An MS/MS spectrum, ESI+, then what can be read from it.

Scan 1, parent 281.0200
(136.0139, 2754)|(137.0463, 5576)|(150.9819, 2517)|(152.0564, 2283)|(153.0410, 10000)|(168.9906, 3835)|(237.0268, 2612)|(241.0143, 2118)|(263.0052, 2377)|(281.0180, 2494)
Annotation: Precursor loses CO2 to 237.0268. RT = 0.4 min

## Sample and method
Source given for the study: mixed oral bacterial isolates
Mass spectrometer: maXis
Sample: material: biofilm extract
Title: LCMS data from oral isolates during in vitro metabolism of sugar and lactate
Tags: oral bacteria
